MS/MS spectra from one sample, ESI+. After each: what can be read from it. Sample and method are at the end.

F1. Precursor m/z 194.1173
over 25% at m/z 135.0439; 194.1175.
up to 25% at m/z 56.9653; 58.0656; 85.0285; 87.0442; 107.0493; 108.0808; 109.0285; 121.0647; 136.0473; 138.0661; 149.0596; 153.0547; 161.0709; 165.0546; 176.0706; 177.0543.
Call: Likely formula C11H15NO2 ([M+H]+, ion C11H16NO2+). Estimated probability 0.79. It comes off at 0.5 min.
Annotated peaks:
- 194.1175: C11H16NO2+ precursor
- 149.0596: C9H9O2+ (C2H7N lost)
- 135.0439: C8H7O2+ (C3H9N lost)
- 109.0285: C6H5O2+ (C5H11N lost)
- 108.0808: C7H10N+ (C4H6O2 lost)
- 107.0493: C7H7O+ (C4H9NO lost)
- 87.0442: C4H7O2+ (C7H9N lost)
- 85.0285: C4H5O2+ (C7H11N lost)
- 58.0656: C3H8N+ (C8H8O2 lost)

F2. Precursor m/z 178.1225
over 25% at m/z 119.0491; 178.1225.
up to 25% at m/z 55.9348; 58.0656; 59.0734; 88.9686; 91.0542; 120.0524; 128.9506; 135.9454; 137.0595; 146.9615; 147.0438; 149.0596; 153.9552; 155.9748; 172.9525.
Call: Likely trimethyl(phenacyl)azanium, C[N+](C)(C)CC(=O)c1ccccc1 (C11H16NO, [M]+). This scan alone may not settle the call. Estimated probability 0.72. It comes off at 0.7 min.
Annotated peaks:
- 178.1225: C11H16NO+ precursor
- 119.0491: C8H7O+ (C3H9N lost)
- 91.0542: C7H7+ (C4H9NO lost)
- 58.0656: C3H8N+ dimethyliminium
Candidates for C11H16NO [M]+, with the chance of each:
- trimethyl(phenacyl)azanium, C[N+](C)(C)CC(=O)c1ccccc1 (0.72)
- not listed (0.28)

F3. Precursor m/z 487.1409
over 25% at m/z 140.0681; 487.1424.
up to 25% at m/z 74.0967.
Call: Composition C19H28NaO13+; not identified further. This ion alone may not settle the call. Much of the strong signal is not assigned to this ion. It comes off at 0.6 min.

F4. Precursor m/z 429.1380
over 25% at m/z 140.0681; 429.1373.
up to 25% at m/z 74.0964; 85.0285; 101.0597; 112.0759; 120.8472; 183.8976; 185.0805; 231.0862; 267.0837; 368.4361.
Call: Low-mass fragments fit 112.0759 C6H10NO+, 101.0597 C5H9O2+, 85.0285 C4H5O2+, 74.0964 C4H12N+. It comes off at 0.9 min.

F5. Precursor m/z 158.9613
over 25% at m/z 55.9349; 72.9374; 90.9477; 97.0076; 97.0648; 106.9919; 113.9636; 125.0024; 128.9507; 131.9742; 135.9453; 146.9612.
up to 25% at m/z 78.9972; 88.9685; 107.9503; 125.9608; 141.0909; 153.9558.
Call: Likely inorganic or metal-containing ion. Estimated probability 0.80. It comes off at 0.8 min.

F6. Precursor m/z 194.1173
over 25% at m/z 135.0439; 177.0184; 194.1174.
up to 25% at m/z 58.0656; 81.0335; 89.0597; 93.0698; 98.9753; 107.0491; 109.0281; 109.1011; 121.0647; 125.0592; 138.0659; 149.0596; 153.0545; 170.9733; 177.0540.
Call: Likely formula C11H15NO2 ([M+H]+, ion C11H16NO2+). Estimated probability 0.79. It comes off at 0.9 min.
Annotated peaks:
- 194.1174: C11H16NO2+ precursor
- 149.0596: C9H9O2+ (C2H7N lost)
- 135.0439: C8H7O2+ (C3H9N lost)
- 125.0592: C7H9O2+ (C4H7N lost)
- 109.1011: C8H13+ (C3H3NO2 lost)
- 109.0281: C6H5O2+ (C5H11N lost)
- 107.0491: C7H7O+ (C4H9NO lost)
- 93.0698: C7H9+ (C4H7NO2 lost)
- 81.0335: C5H5O+ (C6H11NO lost)
- 58.0656: C3H8N+ (C8H8O2 lost)

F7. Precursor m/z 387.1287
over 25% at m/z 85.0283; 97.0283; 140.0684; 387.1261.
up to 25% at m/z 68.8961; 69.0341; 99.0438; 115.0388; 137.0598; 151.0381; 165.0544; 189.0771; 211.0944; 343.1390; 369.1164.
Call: Ion formula probably C17H23O10+. Estimated probability 0.79. It comes off at 0.8 min.
Annotated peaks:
- 387.1261: C17H23O10+ precursor
- 369.1164: C17H21O9+ (H2O lost)
- 343.1390: C16H23O8+ (CO2 lost)
- 165.0544: C9H9O3+
- 151.0381: C8H7O3+
- 115.0388: C5H7O3+
- 99.0438: C5H7O2+
- 97.0283: C5H5O2+
- 85.0283: C4H5O2+
- 69.0341: C4H5O+

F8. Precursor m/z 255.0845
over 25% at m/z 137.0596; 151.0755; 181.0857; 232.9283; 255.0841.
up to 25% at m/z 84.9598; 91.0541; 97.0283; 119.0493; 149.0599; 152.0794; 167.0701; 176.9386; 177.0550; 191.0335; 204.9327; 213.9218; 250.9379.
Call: Ion formula probably C10H16NaO6+. This ion alone may not settle the call. Estimated probability 0.69. It comes off at 0.7 min.
Annotated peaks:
- 255.0841: C10H16NaO6+ precursor
- 181.0857: C10H13O3+ (H3NaO3 lost)
- 177.0550: C10H9O3+ (H7NaO3 lost)
- 167.0701: C9H11O3+ (CH5NaO3 lost)
- 151.0755: C9H11O2+ (CH5NaO4 lost)
- 149.0599: C9H9O2+ (CH7NaO4 lost)
- 119.0493: C8H7O+ (C2H9NaO5 lost)
- 97.0283: C5H5O2+ (C5H11NaO4 lost)
- 91.0541: C7H7+ (C3H9NaO6 lost)

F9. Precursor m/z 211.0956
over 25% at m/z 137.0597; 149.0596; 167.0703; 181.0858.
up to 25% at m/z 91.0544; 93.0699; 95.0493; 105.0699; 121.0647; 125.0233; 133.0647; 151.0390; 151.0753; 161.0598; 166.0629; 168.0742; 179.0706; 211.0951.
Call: Composition C11H15O4+; not identified further. This scan alone may not settle the call. Estimated probability 0.96. It comes off at 0.9 min.
Annotated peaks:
- 211.0951: C11H15O4+ precursor
- 181.0858: C10H13O3+ (CH2O lost)
- 179.0706: C10H11O3+ (CH4O lost)
- 167.0703: C9H11O3+ (C2H4O lost)
- 161.0598: C10H9O2+ (CH6O2 lost)
- 151.0753: C9H11O2+ (C2H4O2 lost)
- 151.0390: C8H7O3+ (C3H8O lost)
- 149.0596: C9H9O2+ (C2H6O2 lost)
- 133.0647: C9H9O+ (C2H6O3 lost)
- 125.0233: C6H5O3+ (C5H10O lost)
- 105.0699: C8H9+ (C3H6O4 lost)
- 95.0493: C6H7O+ (C5H8O3 lost)
- 93.0699: C7H9+ (C4H6O4 lost)
- 91.0544: C7H7+ (C4H8O4 lost)

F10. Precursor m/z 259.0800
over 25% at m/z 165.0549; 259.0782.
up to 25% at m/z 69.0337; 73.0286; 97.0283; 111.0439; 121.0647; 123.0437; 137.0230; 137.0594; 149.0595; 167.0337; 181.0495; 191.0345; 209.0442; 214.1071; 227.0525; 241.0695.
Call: Precursor loses H2O to 241.0695, C6H10O5 to 97.0283. Low-mass fragments fit 111.0439 C6H7O2+, 97.0283 C5H5O2+, 73.0286 C3H5O2+, 69.0337 C4H5O+. It comes off at 0.7 min.

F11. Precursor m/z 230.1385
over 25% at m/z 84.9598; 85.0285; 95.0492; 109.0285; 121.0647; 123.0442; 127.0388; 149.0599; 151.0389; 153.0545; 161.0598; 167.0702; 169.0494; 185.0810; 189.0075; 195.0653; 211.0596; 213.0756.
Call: Likely formula C11H16O4 ([M+NH4]+, ion C11H20NO4+). Estimated probability 0.75. It comes off at 0.6 min.
Annotated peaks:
- 185.0810: C9H13O4+ (C2H7N lost)
- 167.0702: C9H11O3+ (C2H9NO lost)
- 153.0545: C8H9O3+ (C3H11NO lost)
- 149.0599: C9H9O2+ (C2H11NO2 lost)
- 127.0388: C6H7O3+ (C5H13NO lost)
- 123.0442: C7H7O2+ (C4H13NO2 lost)
- 109.0285: C6H5O2+ (C5H15NO2 lost)
- 95.0492: C6H7O+ (C5H13NO3 lost)
- 85.0285: C4H5O2+ (C7H15NO2 lost)

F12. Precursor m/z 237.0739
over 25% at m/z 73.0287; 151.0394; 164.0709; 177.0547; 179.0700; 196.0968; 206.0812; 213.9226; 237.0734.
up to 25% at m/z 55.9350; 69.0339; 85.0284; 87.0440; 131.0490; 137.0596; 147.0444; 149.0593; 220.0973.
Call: Ion formula probably C10H14NaO5+. This ion alone may not settle the call. Estimated probability 0.79. It comes off at 0.7 min.
Annotated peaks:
- 237.0734: C10H14NaO5+ precursor
- 179.0700: C10H11O3+ (H3NaO2 lost)
- 177.0547: C10H9O3+ (H5NaO2 lost)
- 151.0394: C8H7O3+ (C2H7NaO2 lost)
- 149.0593: C9H9O2+ (CH5NaO3 lost)
- 147.0444: C9H7O2+ (CH7NaO3 lost)
- 131.0490: C9H7O+ (CH7NaO4 lost)
- 87.0440: C4H7O2+ (C6H7NaO3 lost)
- 85.0284: C4H5O2+ (C6H9NaO3 lost)
- 73.0287: C3H5O2+ (C7H9NaO3 lost)
- 69.0339: C4H5O+ (C6H9NaO4 lost)

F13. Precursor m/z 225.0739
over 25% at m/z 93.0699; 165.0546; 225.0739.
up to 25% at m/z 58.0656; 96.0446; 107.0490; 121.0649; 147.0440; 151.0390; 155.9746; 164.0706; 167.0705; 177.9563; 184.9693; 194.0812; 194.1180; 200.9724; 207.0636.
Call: Ion formula probably C9H14NaO5+. This ion alone may not settle the call. Estimated probability 0.83. It comes off at 0.7 min.
Annotated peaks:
- 225.0739: C9H14NaO5+ precursor
- 207.0636: C9H12NaO4+ (H2O lost)
- 167.0705: C9H11O3+ (H3NaO2 lost)
- 165.0546: C9H9O3+ (H5NaO2 lost)
- 151.0390: C8H7O3+ (CH7NaO2 lost)
- 147.0440: C9H7O2+ (H7NaO3 lost)
- 107.0490: C7H7O+ (C2H7NaO4 lost)
- 93.0699: C7H9+ (C2H5NaO5 lost)

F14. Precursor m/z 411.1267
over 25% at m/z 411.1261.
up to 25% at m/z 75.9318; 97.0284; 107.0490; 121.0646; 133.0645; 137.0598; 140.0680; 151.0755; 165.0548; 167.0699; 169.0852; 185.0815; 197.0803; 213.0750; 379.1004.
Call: Likely formula C17H24O10 ([M+Na]+, ion C17H24NaO10+). This ion alone may not settle the call. Estimated probability 0.87. It comes off at 0.8 min.
Annotated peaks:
- 411.1261: C17H24NaO10+ precursor
- 379.1004: C16H20NaO9+ (CH4O lost)
- 213.0750: C10H13O5+ (C7H11NaO5 lost)
- 197.0803: C10H13O4+
- 185.0815: C9H13O4+
- 169.0852: C9H13O3+
- 167.0699: C9H11O3+
- 165.0548: C9H9O3+
- 151.0755: C9H11O2+
- 133.0645: C9H9O+
- 107.0490: C7H7O+
- 97.0284: C5H5O2+

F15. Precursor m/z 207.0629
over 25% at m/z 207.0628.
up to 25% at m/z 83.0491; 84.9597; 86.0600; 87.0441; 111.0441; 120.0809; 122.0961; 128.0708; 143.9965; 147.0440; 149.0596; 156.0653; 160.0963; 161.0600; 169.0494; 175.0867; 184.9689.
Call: Low-mass fragments fit 128.0708 C6H10NO2+, 111.0441 C6H7O2+, 87.0441 C4H7O2+, 86.0600 C4H8NO+, 83.0491 C5H7O+. It comes off at 0.7 min.

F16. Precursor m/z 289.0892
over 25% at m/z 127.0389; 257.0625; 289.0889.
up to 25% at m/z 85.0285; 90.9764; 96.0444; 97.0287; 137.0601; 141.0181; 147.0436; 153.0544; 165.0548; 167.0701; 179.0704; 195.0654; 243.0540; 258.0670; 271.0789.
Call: Ion formula probably C10H18NaO8+. This scan alone may not settle the call. Estimated probability 0.80. It comes off at 0.6 min.
Annotated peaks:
- 289.0889: C10H18NaO8+ precursor
- 271.0789: C10H16NaO7+ (H2O lost)
- 257.0625: C9H14NaO7+ (CH4O lost)
- 195.0654: C10H11O4+ (H7NaO4 lost)
- 167.0701: C9H11O3+ (CH7NaO5 lost)
- 165.0548: C9H9O3+ (CH9NaO5 lost)
- 153.0544: C8H9O3+ (C2H9NaO5 lost)
- 147.0436: C9H7O2+ (CH11NaO6 lost)
- 141.0181: C6H5O4+ (C4H13NaO4 lost)
- 127.0389: C6H7O3+ (C4H11NaO5 lost)
- 97.0287: C5H5O2+ (C5H13NaO6 lost)
- 85.0285: C4H5O2+

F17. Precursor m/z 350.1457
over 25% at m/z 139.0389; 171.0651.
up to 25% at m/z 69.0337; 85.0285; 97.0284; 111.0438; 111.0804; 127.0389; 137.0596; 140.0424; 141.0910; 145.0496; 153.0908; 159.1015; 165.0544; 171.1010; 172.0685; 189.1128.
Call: Tentatively COc1ccc(O)c(OC2OC(CO)C(O)C(O)C2O)c1OC or a related isomer (C14H20O9, [M+NH4]+). Class: Organooxygen compounds. Estimated probability 0.50. It comes off at 0.7 min.
Annotated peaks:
- 189.1128: C9H17O4+ (C5H7NO5 lost)
- 171.1010: C9H15O3+ (C5H9NO6 lost)
- 171.0651: C8H11O4+ (C6H13NO5 lost)
- 159.1015: C8H15O3+ (C6H9NO6 lost)
- 153.0908: C9H13O2+ (C5H11NO7 lost)
- 141.0910: C8H13O2+
- 139.0389: C7H7O3+
- 111.0804: C7H11O+
- 111.0438: C6H7O2+
- 97.0284: C5H5O2+
- 85.0285: C4H5O2+
Candidates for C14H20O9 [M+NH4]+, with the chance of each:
- Koaburaside, COc1cc(OC2OC(CO)C(O)C(O)C2O)cc(OC)c1O (0.23)
- Leonuriside A, COc1cc(O)cc(OC)c1OC1OC(CO)C(O)C(O)C1O (0.10)
- COc1ccc(O)c(OC2OC(CO)C(O)C(O)C2O)c1OC (0.05)
- not listed (0.62)

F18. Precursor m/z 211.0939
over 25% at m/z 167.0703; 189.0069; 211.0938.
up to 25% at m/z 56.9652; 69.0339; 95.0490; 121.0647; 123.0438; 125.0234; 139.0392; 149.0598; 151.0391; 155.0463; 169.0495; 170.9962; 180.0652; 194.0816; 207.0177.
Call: Composition C9H16NaO4+; not identified further. This ion alone may not settle the call. It comes off at 0.5 min.

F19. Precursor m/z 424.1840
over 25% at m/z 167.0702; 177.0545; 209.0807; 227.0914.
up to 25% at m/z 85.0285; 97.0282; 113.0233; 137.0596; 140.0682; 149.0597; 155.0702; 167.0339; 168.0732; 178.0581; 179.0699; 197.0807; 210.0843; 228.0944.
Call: Low-mass fragments fit 155.0702 C8H11O3+, 113.0233 C5H5O3+, 85.0285 C4H5O2+. It comes off at 0.4 min.

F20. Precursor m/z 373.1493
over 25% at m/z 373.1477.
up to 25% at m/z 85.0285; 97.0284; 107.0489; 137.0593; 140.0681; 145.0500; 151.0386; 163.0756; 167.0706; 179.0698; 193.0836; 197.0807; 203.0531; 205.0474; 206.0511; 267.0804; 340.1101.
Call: Ion formula probably C17H25O9+. Estimated probability 0.68. It comes off at 0.8 min.
Annotated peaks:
- 373.1477: C17H25O9+ precursor
- 197.0807: C10H13O4+ (C7H12O5 lost)
- 179.0698: C10H11O3+ (C7H14O6 lost)
- 167.0706: C9H11O3+
- 163.0756: C10H11O2+
- 151.0386: C8H7O3+
- 145.0500: C6H9O4+
- 107.0489: C7H7O+
- 97.0284: C5H5O2+
- 85.0285: C4H5O2+
Candidates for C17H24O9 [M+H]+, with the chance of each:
- Syringin, COc1cc(C=CCO)cc(OC)c1OC1OC(CO)C(O)C(O)C1O (0.21)
- CC(=O)C1=COC(OC2OC(CO)C(O)C(O)C2O)C2C(CO)=CCC12 (0.05)
- not listed (0.74)

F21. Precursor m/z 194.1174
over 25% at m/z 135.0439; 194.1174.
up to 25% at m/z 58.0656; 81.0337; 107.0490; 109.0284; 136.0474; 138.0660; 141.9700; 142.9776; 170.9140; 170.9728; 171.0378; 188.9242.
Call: [M]+ of C11H16NO2; best candidate, uncertain: (4-carboxyphenyl)methyl-trimethylazanium, C[N+](C)(C)Cc1ccc(C(=O)O)cc1. Estimated probability 0.54. It comes off at 0.0 min.
Annotated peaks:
- 194.1174: C11H16NO2+ precursor
- 135.0439: C8H7O2+ (C3H9N lost)
- 109.0284: C6H5O2+ (C5H11N lost)
- 81.0337: C5H5O+ (C6H11NO lost)
- 58.0656: C3H8N+ (C8H8O2 lost)
Candidates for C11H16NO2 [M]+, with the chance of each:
- (4-carboxyphenyl)methyl-trimethylazanium, C[N+](C)(C)Cc1ccc(C(=O)O)cc1 (0.54)
- (3-carboxyphenyl)methyl-trimethylazanium, C[N+](C)(C)Cc1cccc(C(=O)O)c1 (0.06)
- not listed (0.40)

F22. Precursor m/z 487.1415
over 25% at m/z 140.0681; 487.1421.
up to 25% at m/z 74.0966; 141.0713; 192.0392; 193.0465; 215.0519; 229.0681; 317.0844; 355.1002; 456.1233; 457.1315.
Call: Ion formula probably C19H28NaO13+. It comes off at 0.8 min.

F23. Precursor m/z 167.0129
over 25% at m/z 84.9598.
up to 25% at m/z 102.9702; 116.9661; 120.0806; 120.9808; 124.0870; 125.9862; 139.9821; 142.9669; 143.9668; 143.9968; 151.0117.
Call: Probably not a sample metabolite as such: calcium adduct ion, CaC5H7N2O2+. Estimated probability 0.86. It comes off at 0.1 min.

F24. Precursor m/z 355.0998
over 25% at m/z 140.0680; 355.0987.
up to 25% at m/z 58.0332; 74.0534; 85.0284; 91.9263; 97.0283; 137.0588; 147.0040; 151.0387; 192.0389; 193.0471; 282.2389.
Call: Likely formula C14H20O9 ([M+Na]+, ion C14H20NaO9+). This ion alone may not settle the call. Estimated probability 0.87. It comes off at 0.8 min.
Annotated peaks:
- 355.0987: C14H20NaO9+ precursor
- 193.0471: C8H10NaO4+ (C6H10O5 lost)
- 192.0389: C8H9NaO4+•
- 151.0387: C8H7O3+
- 97.0283: C5H5O2+
- 85.0284: C4H5O2+

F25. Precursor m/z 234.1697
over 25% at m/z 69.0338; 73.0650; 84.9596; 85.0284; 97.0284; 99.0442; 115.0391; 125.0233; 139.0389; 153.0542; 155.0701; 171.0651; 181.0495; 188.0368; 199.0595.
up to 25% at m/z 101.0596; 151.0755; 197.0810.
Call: Likely formula C11H20O4 ([M+NH4]+, ion C11H24NO4+). Estimated probability 0.71. It comes off at 0.5 min.
Annotated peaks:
- 115.0391: C5H7O3+ (C6H17NO lost)
- 101.0596: C5H9O2+ (C6H15NO2 lost)
- 99.0442: C5H7O2+ (C6H17NO2 lost)
- 97.0284: C5H5O2+ (C6H19NO2 lost)
- 85.0284: C4H5O2+ (C7H19NO2 lost)
- 73.0650: C4H9O+ (C7H15NO3 lost)
- 69.0338: C4H5O+ (C7H19NO3 lost)

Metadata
Source: Mus musculus
Instrument: Q Exactive
Preparation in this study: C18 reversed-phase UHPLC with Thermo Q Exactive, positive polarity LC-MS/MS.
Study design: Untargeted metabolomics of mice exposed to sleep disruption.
Treatment: sleep disruption (group not specified)
Method: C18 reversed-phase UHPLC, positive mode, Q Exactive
Strain: C57BL/6N
Title: ONR MouseStudy
